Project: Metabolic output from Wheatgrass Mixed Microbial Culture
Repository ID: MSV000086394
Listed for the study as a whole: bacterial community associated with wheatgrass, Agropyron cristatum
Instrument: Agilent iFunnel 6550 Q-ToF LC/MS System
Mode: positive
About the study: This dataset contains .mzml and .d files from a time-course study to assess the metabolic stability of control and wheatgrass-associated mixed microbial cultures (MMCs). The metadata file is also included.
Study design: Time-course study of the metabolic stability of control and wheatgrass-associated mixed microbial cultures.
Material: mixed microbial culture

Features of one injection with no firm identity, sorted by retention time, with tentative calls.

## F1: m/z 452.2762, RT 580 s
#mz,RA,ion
55.054,1000,C4H7+
57.033,351,C3H5O+
57.069,233,C4H9+
58.037,36,
67.054,276,C5H7+
69.070,703,C5H9+
70.072,90,
71.085,48,C5H11+
77.038,47,C6H5+
77.998,33,
79.054,163,C6H7+
81.070,321,C6H9+
83.049,46,C5H7O+
83.085,227,C6H11+
85.064,35,
90.004,40,
93.070,171,C7H9+
95.085,199,C7H11+
97.065,81,C6H9O+
97.101,49,C7H13+
107.084,44,C8H11+
109.101,62,C8H13+
111.080,33,
111.117,72,C8H15+
121.099,35,
122.104,34,
246.838,39,
279.069,31,
Annotation: Best ion formula, uncertain: C21H43NO7P+. Class: Glycerophospholipids.

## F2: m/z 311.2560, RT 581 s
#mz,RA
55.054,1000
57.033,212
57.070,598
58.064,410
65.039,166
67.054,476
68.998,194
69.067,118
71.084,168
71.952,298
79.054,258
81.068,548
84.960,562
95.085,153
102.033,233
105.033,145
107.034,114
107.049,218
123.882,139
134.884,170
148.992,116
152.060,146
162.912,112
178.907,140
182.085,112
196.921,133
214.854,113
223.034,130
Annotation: Fragments with one fitting formula: 107.049 C7H7O+, 95.085 C7H11+, 79.054 C6H7+, 67.054 C5H7+, 65.039 C5H5+, 57.070 C4H9+, 57.033 C3H5O+, 55.054 C4H7+. Formula: undetermined. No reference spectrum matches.

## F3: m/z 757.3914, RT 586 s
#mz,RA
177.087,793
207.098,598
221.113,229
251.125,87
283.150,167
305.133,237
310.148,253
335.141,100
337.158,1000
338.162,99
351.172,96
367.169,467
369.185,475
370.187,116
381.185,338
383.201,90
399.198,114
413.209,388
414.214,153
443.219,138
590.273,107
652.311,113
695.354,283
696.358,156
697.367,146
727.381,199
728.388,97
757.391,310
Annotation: Losses from the precursor: CH2O to 727.381, C2H4O2 to 697.367. Formula: undetermined. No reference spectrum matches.

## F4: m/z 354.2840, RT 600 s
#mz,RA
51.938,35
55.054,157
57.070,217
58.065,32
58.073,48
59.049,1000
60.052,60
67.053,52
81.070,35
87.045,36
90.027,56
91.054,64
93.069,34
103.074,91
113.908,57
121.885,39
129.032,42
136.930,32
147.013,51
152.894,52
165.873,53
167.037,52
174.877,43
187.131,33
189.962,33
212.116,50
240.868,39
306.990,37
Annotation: Fragments with one fitting formula: 91.054 C7H7+, 59.049 C3H7O+, 57.070 C4H9+, 55.054 C4H7+. Formula: undetermined. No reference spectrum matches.

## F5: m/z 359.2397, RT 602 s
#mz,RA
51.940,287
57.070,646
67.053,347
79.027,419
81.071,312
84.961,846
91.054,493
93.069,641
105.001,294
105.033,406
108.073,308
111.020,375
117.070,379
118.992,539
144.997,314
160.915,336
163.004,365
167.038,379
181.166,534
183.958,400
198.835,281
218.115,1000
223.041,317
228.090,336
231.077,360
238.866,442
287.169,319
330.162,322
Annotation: Fragments with one fitting formula: 117.070 C9H9+, 91.054 C7H7+, 57.070 C4H9+. Possible markers: 91.054 (benzyl or tropylium). Formula: undetermined. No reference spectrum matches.

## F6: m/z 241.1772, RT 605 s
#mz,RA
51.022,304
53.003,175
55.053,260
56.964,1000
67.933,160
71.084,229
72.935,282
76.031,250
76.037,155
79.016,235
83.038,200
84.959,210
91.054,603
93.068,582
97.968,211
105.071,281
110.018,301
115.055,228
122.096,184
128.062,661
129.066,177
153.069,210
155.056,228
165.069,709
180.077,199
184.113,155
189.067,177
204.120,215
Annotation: Formula: undetermined. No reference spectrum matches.

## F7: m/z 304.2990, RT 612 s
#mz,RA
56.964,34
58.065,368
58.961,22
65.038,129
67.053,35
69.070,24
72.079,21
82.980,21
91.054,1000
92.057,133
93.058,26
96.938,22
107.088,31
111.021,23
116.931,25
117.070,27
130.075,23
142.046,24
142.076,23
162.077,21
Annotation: Formula candidates: C21H38N+ (score 0.66, explains 47%). If C21H38N+: main product ions: 91.054 C7H7+, 65.038 C5H5+, 58.065 C3H8N+. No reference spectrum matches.

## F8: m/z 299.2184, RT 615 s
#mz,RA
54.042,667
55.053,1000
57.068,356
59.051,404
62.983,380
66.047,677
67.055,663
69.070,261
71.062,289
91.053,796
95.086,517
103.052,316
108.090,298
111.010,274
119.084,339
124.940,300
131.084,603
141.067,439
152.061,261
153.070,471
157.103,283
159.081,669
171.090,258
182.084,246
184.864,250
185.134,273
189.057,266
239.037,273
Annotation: Fragments with one fitting formula: 95.086 C7H11+, 91.053 C7H7+, 69.070 C5H9+, 55.053 C4H7+. Possible markers: 91.053 (benzyl or tropylium). Formula: undetermined. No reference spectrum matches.

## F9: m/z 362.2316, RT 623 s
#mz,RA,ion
55.054,200,C4H7+
56.963,149,
57.070,870,C4H9+
67.054,469,C5H7+
71.087,88,
78.042,102,
79.016,123,
79.054,747,C6H7+
81.070,127,C6H9+
90.007,125,
91.054,412,C7H7+
93.069,99,C7H9+
94.040,103,
99.013,95,
102.033,87,C7H4N+
106.066,481,C7H8N+
107.049,1000,C7H7O+
108.052,197,
116.049,161,C8H6N+
117.034,92,C8H5O+
134.060,983,C8H8NO+
135.063,186,
157.065,117,C11H9O+
165.066,100,
225.092,90,
245.118,135,C15H17O3+
252.115,104,
264.990,87,
Annotation: Best ion formula, uncertain: C21H32NO4+. A better scan would help confirm this.

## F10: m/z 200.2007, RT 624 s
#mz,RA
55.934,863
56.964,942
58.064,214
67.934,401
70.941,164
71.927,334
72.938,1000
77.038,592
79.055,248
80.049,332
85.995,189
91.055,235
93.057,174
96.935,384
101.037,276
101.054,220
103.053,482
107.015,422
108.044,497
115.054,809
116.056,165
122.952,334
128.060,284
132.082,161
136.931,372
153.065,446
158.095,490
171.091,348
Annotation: Best ion formula, uncertain: C12H26NO+. Much of the strong signal is not assigned to this ion.

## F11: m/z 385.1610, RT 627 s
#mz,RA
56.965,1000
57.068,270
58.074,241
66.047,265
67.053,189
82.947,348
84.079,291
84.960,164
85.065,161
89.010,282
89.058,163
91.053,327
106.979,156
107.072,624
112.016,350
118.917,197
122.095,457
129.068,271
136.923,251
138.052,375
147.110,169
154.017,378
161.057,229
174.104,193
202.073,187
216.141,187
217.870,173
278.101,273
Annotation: Best ion formula, uncertain: C20H26NaO6+. A better scan would help confirm this. Much of the strong signal is not assigned to this ion.

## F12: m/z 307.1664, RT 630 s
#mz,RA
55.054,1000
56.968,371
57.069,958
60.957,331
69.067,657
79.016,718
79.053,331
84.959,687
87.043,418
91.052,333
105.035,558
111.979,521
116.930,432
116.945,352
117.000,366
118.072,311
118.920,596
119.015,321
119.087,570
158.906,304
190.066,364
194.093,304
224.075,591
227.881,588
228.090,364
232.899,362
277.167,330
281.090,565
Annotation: Fragments with one fitting formula: 79.053 C6H7+, 55.054 C4H7+. Formula: undetermined. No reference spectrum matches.

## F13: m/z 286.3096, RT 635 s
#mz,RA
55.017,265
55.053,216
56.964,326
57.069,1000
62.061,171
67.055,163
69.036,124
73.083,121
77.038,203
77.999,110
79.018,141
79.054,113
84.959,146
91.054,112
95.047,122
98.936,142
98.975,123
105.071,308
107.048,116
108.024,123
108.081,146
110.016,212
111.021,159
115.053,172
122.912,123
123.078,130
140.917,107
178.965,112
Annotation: Best ion formula, uncertain: C18H40NO+. A better scan would help confirm this.

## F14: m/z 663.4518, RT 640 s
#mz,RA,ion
57.070,788,C4H9+
58.073,50,
95.046,35,
111.018,41,
147.117,124,C11H15+
149.130,24,
161.132,22,
215.028,26,
217.052,31,
251.046,124,C12H12O4P+
307.108,42,C16H20O4P+
312.884,26,
327.077,557,C18H16O4P+
328.079,108,
363.171,24,
379.109,22,
383.140,971,C22H24O4P+
384.139,238,
385.141,60,
439.203,1000,C26H32O4P+
440.207,258,
441.209,81,
453.914,25,
495.265,548,C30H40O4P+
496.268,267,
497.262,26,
543.223,21,
545.357,28,
Annotation: [M+H]+ of C42H63O4P; probably Tris(2,4-di-tert-butylphenyl)phosphate, CC(C)(C)c1ccc(OP(=O)(Oc2ccc(C(C)(C)C)cc2C(C)(C)C)Oc2ccc(C(C)(C)C)cc2C(C)(C)C)c(C(C)(C)C)c1 or a near isomer. Class: Organic phosphoric acids and derivatives.
Structure candidates for C42H63O4P [M+H]+, most likely first: Tris(2,4-di-tert-butylphenyl)phosphate, CC(C)(C)c1ccc(OP(=O)(Oc2ccc(C(C)(C)C)cc2C(C)(C)C)Oc2ccc(C(C)(C)C)cc2C(C)(C)C)c(C(C)(C)C)c1, p=39%; tris(3,5-ditert-butylphenyl) phosphate, CC(C)(C)c1cc(OP(=O)(Oc2cc(C(C)(C)C)cc(C(C)(C)C)c2)Oc2cc(C(C)(C)C)cc(C(C)(C)C)c2)cc(C(C)(C)C)c1, p=3%; other, p=58%

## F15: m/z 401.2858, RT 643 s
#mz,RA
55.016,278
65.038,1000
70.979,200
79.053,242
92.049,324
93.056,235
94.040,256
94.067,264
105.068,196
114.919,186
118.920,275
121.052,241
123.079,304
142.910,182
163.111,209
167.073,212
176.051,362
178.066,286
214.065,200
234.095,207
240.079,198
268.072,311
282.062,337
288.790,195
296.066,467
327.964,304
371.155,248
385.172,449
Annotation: Fragments with one fitting formula: 92.049 C6H6N+, 79.053 C6H7+, 65.038 C5H5+. Formula: undetermined. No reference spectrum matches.

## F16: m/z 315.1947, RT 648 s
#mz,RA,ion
55.054,393,C4H7+
56.964,303,
67.053,272,C5H7+
71.050,173,C4H7O+
77.039,288,C6H5+
81.069,175,C6H9+
91.053,994,C7H7+
102.033,154,
115.054,307,C9H7+
117.070,1000,C9H9+
127.054,347,C10H7+
128.062,749,C10H8+•
129.070,722,C10H9+
131.083,306,
140.913,199,
141.067,152,
142.076,154,
144.092,213,C11H12+•
145.065,183,C10H9O+
147.082,153,
153.069,216,C12H9+
157.062,462,
165.070,169,C13H9+
166.076,232,
171.079,932,
172.087,439,
179.086,160,
187.112,370,C13H15O+
Annotation: C20H27O3+; most likely C20H26O3 as [M+H]+. No structure assigned.

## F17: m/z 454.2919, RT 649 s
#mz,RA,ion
56.941,101,
57.069,1000,C4H9+
58.072,182,
62.061,84,
69.044,77,
70.065,77,C4H8N+
71.049,94,C4H7O+
71.085,346,C5H11+
81.071,144,C6H9+
85.101,198,C6H13+
98.067,116,
98.984,330,H4O4P+
135.115,121,
150.085,67,
155.007,76,
160.942,84,
161.114,80,
163.070,68,
165.050,84,
186.922,159,
231.114,93,C11H20O3P+
232.114,75,
249.124,88,C11H22O4P+
281.107,67,
282.279,196,C18H36NO+
283.278,85,
336.770,87,
341.181,86,
Annotation: C21H45NO7P+; most likely C21H44NO7P as [M+H]+. No structure assigned. A better scan would help confirm this.

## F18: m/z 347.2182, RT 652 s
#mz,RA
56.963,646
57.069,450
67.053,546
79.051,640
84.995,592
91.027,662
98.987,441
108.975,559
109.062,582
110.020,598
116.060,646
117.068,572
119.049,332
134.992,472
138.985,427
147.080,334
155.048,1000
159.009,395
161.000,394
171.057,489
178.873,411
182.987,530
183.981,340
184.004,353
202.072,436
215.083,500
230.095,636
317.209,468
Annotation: Fragments with one fitting formula: 67.053 C5H7+, 57.069 C4H9+. Formula: undetermined. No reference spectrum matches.

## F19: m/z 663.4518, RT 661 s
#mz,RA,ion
57.069,688,C4H9+
58.071,65,
80.947,44,
91.053,59,
97.065,69,C6H9O+
106.072,53,
140.068,67,
147.117,25,
251.047,90,C12H12O4P+
307.106,117,
324.930,25,
327.077,666,C18H16O4P+
328.079,184,
363.168,31,
364.176,31,
370.061,30,
383.140,824,C22H24O4P+
384.143,364,
385.146,73,
396.149,32,
439.201,1000,C26H32O4P+
440.204,494,
441.209,86,
495.264,580,C30H40O4P+
496.267,243,
497.271,40,
553.328,30,
606.189,36,
Annotation: [M+H]+ of C42H63O4P; probably Tris(2,4-di-tert-butylphenyl)phosphate, CC(C)(C)c1ccc(OP(=O)(Oc2ccc(C(C)(C)C)cc2C(C)(C)C)Oc2ccc(C(C)(C)C)cc2C(C)(C)C)c(C(C)(C)C)c1 or a near isomer. Class: Organic phosphoric acids and derivatives.
Structure candidates for C42H63O4P [M+H]+, most likely first: Tris(2,4-di-tert-butylphenyl)phosphate, CC(C)(C)c1ccc(OP(=O)(Oc2ccc(C(C)(C)C)cc2C(C)(C)C)Oc2ccc(C(C)(C)C)cc2C(C)(C)C)c(C(C)(C)C)c1, p=39%; tris(3,5-ditert-butylphenyl) phosphate, CC(C)(C)c1cc(OP(=O)(Oc2cc(C(C)(C)C)cc(C(C)(C)C)c2)Oc2cc(C(C)(C)C)cc(C(C)(C)C)c2)cc(C(C)(C)C)c1, p=3%; other, p=58%
